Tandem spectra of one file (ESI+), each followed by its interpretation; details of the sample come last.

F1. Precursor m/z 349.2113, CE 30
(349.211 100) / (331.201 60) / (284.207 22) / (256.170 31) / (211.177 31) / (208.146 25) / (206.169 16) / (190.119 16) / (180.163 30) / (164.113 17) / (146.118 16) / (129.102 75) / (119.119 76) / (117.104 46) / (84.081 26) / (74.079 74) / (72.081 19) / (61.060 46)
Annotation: Losses from the precursor: H2O to 331.201. By mass alone: 146.118 C7H16NO2+, 129.102 C6H13N2O+, 84.081 C5H10N+, 72.081 C4H10N+. Often a marker: 84.081 (lysine or pipecolate immonium); isomers are possible. Retention time: 11.2 min.

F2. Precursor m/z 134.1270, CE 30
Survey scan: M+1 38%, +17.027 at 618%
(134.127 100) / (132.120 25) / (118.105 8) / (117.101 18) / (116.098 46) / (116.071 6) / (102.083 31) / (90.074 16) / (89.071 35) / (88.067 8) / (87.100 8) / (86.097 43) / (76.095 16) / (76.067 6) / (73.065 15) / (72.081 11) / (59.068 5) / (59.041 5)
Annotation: Losses from the precursor: C2H7N to 89.071. By mass alone: 89.071 C3H9N2O+. Retention time: 11.2 min.

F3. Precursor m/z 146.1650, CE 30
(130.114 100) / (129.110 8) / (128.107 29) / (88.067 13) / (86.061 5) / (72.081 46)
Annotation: The ion is C7H20N3+. Some main peaks are unassigned, so the spectrum may be mixed. The spectrum may be mixed. Retention time: 11.3 min.

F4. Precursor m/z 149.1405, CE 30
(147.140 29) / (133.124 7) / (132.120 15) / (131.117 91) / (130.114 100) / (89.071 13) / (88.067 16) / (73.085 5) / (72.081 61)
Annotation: By mass alone: 89.071 C3H9N2O+, 72.081 C4H10N+. The spectrum may be mixed. Retention time: 11.3 min.

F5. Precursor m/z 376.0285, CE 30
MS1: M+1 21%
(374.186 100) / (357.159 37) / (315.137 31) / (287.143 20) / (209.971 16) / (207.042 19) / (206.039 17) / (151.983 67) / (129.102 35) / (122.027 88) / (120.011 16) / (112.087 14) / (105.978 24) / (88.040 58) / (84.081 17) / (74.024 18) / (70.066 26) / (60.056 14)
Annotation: By mass alone: 129.102 C6H13N2O+, 112.087 C5H10N3+, 88.040 C3H6NO2+, 84.081 C5H10N+, 74.024 C2H4NO2+, 70.066 C4H8N+. Often a marker: 84.081 (lysine or pipecolate immonium), 70.066 (proline immonium); isomers are possible. Retention time: 11.3 min.

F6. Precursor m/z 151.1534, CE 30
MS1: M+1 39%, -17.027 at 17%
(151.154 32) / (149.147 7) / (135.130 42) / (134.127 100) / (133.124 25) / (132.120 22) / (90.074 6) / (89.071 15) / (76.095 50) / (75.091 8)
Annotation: Losses from the precursor: NH3 to 134.127. By mass alone: 75.091 C3H11N2+. Retention time: 11.3 min.

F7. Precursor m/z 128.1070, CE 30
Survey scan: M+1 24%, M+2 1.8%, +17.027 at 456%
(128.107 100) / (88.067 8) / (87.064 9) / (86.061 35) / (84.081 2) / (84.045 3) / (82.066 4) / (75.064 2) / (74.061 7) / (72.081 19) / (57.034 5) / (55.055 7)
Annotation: Losses from the precursor: C3H6 to 86.061, C2H6O to 82.066. By mass alone: 86.061 C4H8NO+, 84.081 C5H10N+, 84.045 C4H6NO+, 82.066 C5H8N+, 74.061 C3H8NO+, 72.081 C4H10N+. Retention time: 11.3 min.

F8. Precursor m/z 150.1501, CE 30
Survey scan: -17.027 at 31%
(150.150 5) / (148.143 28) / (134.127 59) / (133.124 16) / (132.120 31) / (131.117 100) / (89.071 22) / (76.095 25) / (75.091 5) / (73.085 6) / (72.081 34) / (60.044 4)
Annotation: Losses from the precursor: NH3 to 133.124. Retention time: 11.3 min.

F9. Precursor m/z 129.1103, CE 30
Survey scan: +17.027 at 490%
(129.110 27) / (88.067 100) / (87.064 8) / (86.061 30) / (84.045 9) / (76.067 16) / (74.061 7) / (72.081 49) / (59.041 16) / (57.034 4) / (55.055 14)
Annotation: The ion is C7H14NO+. What was isolated is the M+1 isotope of that ion. Retention time: 11.3 min.

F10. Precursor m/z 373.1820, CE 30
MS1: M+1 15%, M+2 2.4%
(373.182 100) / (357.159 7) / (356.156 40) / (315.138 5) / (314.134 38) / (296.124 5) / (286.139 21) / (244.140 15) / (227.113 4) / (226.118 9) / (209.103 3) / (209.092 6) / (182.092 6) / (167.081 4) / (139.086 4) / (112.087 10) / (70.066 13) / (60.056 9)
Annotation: Candidate ion formulas, none certain: C14H25N6O6+ (85% of fragment height). Losses from the precursor: NH3 to 356.156, C5H7NO3 to 244.140. By mass alone: 112.087 C5H10N3+, 70.066 C4H8N+. Often a marker: 70.066 (proline immonium); isomers are possible. Retention time: 11.4 min.

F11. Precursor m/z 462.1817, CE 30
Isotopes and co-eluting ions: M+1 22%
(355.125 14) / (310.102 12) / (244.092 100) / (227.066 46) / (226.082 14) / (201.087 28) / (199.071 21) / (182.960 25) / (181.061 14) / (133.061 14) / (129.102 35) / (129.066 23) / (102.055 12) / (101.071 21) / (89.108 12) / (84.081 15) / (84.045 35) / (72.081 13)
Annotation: By mass alone: 129.102 C6H13N2O+, 129.066 C5H9N2O2+, 102.055 C4H8NO2+, 101.071 C4H9N2O+, 89.108 C4H13N2+, 84.081 C5H10N+, 84.045 C4H6NO+, 72.081 C4H10N+. Often a marker: 84.081 (lysine or pipecolate immonium), 84.045 (glutamate or glutamine fragment); isomers are possible. Retention time: 11.4 min.

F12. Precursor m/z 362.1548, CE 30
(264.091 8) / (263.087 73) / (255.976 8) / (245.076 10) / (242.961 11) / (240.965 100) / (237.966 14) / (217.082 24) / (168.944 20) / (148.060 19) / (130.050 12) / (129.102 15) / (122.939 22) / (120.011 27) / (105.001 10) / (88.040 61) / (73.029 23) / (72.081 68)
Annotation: The ion is C14H24N3O8+. The spectrum may be mixed. Retention time: 11.4 min.
Peak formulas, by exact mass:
- m/z 263.087 C9H15N2O7+ (loss of C5H9NO)
- m/z 245.076 C9H13N2O6+ (loss of C5H11NO2)
- m/z 217.082 C8H13N2O5+ (loss of C6H11NO3)
- m/z 148.060 C5H10NO4+
- m/z 130.050 C5H8NO3+
- m/z 129.102 C6H13N2O+
- m/z 88.040 C3H6NO2+
- m/z 73.029 C3H5O2+
- m/z 72.081 C4H10N+

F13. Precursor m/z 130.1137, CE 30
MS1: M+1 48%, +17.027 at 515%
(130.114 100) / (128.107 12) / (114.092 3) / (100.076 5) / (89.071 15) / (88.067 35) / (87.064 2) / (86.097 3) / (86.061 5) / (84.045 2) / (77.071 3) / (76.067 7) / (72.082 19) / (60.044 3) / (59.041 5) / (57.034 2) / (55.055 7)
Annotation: The ion is C7H14NO+. What was isolated is the M+2 isotope of that ion. Retention time: 11.4 min.

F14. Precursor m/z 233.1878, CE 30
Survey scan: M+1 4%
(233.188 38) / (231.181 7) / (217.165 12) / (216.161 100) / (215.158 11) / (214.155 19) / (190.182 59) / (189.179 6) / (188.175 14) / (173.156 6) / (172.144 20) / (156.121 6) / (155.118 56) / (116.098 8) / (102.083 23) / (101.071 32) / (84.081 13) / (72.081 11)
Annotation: Best ion formula, uncertain: C10H23N4O2+. What was isolated is the M+2 isotope of that ion. Retention time: 11.4 min.

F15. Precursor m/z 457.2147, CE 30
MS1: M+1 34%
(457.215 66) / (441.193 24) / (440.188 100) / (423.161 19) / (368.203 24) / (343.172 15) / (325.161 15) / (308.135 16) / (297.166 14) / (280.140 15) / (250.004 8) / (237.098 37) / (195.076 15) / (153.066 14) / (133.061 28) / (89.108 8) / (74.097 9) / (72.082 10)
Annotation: Candidate ion formulas, none certain: C19H34N2NaO9+ (82% of fragment height); C16H33N4O11+ (82% of fragment height). Losses from the precursor: NH3 to 440.188. By mass alone: 89.108 C4H13N2+, 74.097 C4H12N+. Retention time: 11.5 min.

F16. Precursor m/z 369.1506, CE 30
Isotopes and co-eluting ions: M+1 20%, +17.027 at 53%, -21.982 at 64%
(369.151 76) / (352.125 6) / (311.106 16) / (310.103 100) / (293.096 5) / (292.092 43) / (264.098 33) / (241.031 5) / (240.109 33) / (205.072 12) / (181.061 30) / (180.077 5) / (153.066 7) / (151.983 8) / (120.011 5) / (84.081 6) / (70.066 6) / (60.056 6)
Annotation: Losses from the precursor: C5H7NO3 to 240.109. By mass alone: 153.066 C7H9N2O2+, 84.081 C5H10N+, 70.066 C4H8N+. Retention time: 11.5 min.

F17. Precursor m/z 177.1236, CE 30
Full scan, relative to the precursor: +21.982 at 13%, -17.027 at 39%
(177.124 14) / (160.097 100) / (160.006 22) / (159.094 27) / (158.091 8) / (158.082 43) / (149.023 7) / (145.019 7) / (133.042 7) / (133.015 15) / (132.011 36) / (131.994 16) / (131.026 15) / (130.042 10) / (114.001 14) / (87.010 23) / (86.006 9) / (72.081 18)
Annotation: Losses from the precursor: NH3 to 160.097. By mass alone: 160.097 C7H14NO3+, 72.081 C4H10N+. Retention time: 11.5 min.

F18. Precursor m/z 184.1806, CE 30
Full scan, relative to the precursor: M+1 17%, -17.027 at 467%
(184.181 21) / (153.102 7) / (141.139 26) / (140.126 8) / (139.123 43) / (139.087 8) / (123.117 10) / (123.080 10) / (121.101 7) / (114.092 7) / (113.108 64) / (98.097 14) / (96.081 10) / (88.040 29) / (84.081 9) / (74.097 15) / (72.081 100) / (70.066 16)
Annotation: Ion C10H22N3+, likely [M+H]+ of C10H21N3; structure open. Retention time: 11.5 min.
Peak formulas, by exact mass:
- m/z 184.181 precursor
- m/z 141.139 C8H17N2+ (loss of C2H5N)
- m/z 139.123 C8H15N2+ (loss of C2H7N)
- m/z 123.117 C9H15+ (loss of CH7N3)
- m/z 113.108 C6H13N2+ (loss of C4H9N)
- m/z 98.097 C6H12N+ (loss of C4H10N2)
- m/z 96.081 C6H10N+ (loss of C4H12N2)
- m/z 84.081 C5H10N+ (loss of C5H12N2)
- m/z 74.097 C4H12N+ (loss of C6H10N2)
- m/z 72.081 C4H10N+ (loss of C6H12N2)
- m/z 70.066 C4H8N+ (loss of C6H14N2)

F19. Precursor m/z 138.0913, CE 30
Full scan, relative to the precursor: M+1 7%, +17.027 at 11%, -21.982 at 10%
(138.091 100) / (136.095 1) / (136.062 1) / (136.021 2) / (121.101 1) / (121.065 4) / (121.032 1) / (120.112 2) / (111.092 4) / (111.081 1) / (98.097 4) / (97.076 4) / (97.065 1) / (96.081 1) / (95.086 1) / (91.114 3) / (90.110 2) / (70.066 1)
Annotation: The ion is C8H12NO+. Retention time: 11.5 min.

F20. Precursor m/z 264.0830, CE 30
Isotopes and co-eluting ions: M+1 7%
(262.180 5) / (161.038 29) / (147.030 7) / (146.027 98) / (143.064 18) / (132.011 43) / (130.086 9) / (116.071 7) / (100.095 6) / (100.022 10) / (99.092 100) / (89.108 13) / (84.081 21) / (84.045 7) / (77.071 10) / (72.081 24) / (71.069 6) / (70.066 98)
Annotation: By mass alone: 130.086 C6H12NO2+, 116.071 C5H10NO2+, 84.081 C5H10N+, 84.045 C4H6NO+, 77.071 C2H9N2O+, 72.081 C4H10N+. Often a marker: 84.081 (lysine or pipecolate immonium); isomers are possible. Retention time: 11.5 min.

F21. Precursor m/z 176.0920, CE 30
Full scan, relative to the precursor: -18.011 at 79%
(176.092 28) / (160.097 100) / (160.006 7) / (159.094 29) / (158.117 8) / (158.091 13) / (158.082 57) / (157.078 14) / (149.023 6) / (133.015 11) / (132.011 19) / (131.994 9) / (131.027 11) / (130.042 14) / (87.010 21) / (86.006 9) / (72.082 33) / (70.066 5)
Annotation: Ion C7H14NO4+, likely [M+H]+ of C7H13NO4; structure open. Retention time: 11.5 min.

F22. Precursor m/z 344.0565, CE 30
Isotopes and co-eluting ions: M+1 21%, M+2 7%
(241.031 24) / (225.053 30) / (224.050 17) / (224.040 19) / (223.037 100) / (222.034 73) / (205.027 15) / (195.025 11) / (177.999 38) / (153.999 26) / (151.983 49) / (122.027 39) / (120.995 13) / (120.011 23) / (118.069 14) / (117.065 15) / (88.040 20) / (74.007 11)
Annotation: By mass alone: 88.040 C3H6NO2+. Retention time: 11.5 min.

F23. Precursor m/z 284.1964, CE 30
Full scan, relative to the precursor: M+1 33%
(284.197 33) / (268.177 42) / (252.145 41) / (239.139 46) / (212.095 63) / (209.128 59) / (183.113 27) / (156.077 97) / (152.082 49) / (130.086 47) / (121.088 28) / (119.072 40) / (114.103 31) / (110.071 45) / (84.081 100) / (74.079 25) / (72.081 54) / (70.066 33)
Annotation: Best ion formula, uncertain: C14H26N3O3+. The call may need more than this one scan. Retention time: 11.6 min.
Peak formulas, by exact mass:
- m/z 284.197 precursor
- m/z 239.139 C12H19N2O3+ (loss of C2H7N)
- m/z 209.128 C11H17N2O2+ (loss of C3H9NO)
- m/z 183.113 C9H15N2O2+ (loss of C5H11NO)
- m/z 156.077 C6H10N3O2+ (loss of C8H16O)
- m/z 152.082 C7H10N3O+ (loss of C7H16O2)
- m/z 130.086 C6H12NO2+ (loss of C8H14N2O)
- m/z 114.103 C5H12N3+ (loss of C9H14O3)
- m/z 110.071 C5H8N3+ (loss of C9H18O3)
- m/z 84.081 C5H10N+
- m/z 72.081 C4H10N+
- m/z 70.066 C4H8N+

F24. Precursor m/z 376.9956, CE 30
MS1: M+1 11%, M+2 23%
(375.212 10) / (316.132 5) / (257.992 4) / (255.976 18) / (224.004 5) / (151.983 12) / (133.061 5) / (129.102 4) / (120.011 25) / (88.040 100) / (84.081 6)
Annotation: Candidate ion formulas, none certain: C10H15KN2O7PS+ (74% of fragment height). By mass alone: 88.040 C3H6NO2+, 84.081 C5H10N+. Retention time: 11.6 min.

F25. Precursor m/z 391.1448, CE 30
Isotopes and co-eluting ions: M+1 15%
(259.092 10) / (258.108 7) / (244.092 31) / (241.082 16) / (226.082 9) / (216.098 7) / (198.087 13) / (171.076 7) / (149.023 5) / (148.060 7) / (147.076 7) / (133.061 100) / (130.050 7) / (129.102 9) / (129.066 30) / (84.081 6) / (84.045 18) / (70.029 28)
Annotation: Tentatively Asp-Gln-Glu, NC(=O)CCC(NC(=O)C(N)CC(=O)O)C(=O)NC(CCC(=O)O)C(=O)O or a related isomer (C14H22N4O9, [M+H]+). Retention time: 11.6 min.
Peak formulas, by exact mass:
- m/z 259.092 C10H15N2O6+ (loss of C4H8N2O3)
- m/z 258.108 C10H16N3O5+ (loss of C4H7NO4)
- m/z 244.092 C9H14N3O5+ (loss of C5H9NO4)
- m/z 241.082 C10H13N2O5+ (loss of C4H10N2O4)
- m/z 226.082 C9H12N3O4+ (loss of C5H11NO5)
- m/z 216.098 C8H14N3O4+ (loss of C6H9NO5)
- m/z 198.087 C8H12N3O3+ (loss of C6H11NO6)
- m/z 171.076 C7H11N2O3+
- m/z 149.023 C8H5O3+
- m/z 148.060 C5H10NO4+
- m/z 147.076 C5H11N2O3+
- m/z 133.061 C4H9N2O3+
- m/z 130.050 C5H8NO3+
- m/z 129.102 C6H13N2O+
- m/z 129.066 C5H9N2O2+
- m/z 84.081 C5H10N+
- m/z 84.045 C4H6NO+
- m/z 70.029 C3H4NO+

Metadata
Organism or sample type: Mus musculus gut microbiota
MS platform: Thermo Q Exactive Orbitrap
Sample: dose: 4 g/L; treatment: 13C-inulin; method: HILIC positive mode; time: 24 h; material: culture medium of fecal microbiota; chromatography: HILIC; SeQuant ZIC-HILIC (150 x 2.1mm, 5um)
Study: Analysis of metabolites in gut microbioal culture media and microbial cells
